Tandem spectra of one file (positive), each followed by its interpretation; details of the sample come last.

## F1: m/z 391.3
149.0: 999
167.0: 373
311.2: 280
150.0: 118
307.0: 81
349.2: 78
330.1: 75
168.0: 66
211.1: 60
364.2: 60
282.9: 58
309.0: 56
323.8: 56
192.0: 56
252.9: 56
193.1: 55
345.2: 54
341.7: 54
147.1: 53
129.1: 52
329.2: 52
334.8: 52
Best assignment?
Tentative composition C24H39O4+. tR 16.6 min.

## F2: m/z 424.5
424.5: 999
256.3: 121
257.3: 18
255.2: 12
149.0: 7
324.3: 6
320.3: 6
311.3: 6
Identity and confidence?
Tentative composition C28H58NO+. tR 11.0 min.
Ranked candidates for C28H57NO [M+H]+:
  0.42 N-dodecylhexadecanamide, CCCCCCCCCCCCCCCC(=O)NCCCCCCCCCCCC
  0.58 none of these

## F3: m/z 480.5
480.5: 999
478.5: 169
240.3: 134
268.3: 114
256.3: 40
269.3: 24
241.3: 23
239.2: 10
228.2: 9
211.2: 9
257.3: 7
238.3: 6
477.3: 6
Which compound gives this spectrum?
Tentative composition C32H66NO+. tR 12.6 min.

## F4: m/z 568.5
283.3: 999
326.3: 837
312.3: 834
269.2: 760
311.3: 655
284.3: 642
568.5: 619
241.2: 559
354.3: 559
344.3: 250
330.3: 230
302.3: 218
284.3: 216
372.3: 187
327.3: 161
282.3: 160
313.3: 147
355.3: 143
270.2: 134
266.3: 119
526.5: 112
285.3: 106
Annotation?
Tentative composition C35H70NO4+. tR 11.9 min.

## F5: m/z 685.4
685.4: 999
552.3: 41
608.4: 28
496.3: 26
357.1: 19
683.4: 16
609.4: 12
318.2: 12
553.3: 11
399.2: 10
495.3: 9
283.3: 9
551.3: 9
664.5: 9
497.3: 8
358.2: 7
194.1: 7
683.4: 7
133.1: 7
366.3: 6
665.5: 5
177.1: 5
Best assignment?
Tentatively Tris(2,4-di-tert-butylphenyl)phosphate, CC(C)(C)c1ccc(OP(=O)(Oc2ccc(C(C)(C)C)cc2C(C)(C)C)Oc2ccc(C(C)(C)C)cc2C(C)(C)C)c(C(C)(C)C)c1 (C42H63O4P, [M+Na]+). Another ion of the same compound would help confirm this. tR 11.8 min.

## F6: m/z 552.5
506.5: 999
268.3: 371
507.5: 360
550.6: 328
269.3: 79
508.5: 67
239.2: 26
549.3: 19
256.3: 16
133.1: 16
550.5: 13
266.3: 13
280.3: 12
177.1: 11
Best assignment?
Ion C35H70NO3+, likely [M+H]+ of C35H69NO3; structure open. tR 13.3 min.

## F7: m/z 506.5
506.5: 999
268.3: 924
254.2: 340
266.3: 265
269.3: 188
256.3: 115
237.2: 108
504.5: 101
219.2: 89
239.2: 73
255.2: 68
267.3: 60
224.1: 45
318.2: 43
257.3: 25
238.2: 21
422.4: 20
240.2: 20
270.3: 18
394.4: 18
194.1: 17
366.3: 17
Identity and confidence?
Tentative composition C34H68NO+. tR 10.3 min.
Ranked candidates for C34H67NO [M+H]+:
  0.33 N-[(Z)-octadec-9-enyl]hexadecanamide, CCCCCCCCC=CCCCCCCCCNC(=O)CCCCCCCCCCCCCCC
  0.67 none of these

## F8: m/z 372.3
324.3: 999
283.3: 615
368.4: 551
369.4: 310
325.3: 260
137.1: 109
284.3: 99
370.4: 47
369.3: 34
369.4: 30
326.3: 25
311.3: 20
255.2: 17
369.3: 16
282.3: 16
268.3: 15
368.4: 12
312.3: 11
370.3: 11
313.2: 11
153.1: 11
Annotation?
Tentative composition C22H46NO3+. tR 14.2 min.

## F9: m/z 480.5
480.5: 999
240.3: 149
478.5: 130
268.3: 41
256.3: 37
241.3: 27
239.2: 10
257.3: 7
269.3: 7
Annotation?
Tentative composition C32H66NO+. tR 12.9 min.

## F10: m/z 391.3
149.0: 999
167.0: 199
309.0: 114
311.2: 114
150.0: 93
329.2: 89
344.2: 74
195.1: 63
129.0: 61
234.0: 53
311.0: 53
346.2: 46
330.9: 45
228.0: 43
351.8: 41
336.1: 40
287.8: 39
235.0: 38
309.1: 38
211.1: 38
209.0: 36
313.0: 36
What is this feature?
Composition C24H39O4+; not identified further. tR 15.9 min.

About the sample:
Organism or sample type: Aspergillus niger
MS platform: impact II
Study design: Aspergillus niger ATCC 1015 was grown in three different media (YPD, AF6 and EG:JM) to compare its metabolite profiles.
Strain: ATCC 1015
Medium: YPD
Study: Aspergillus niger ATCC 1015 in different media
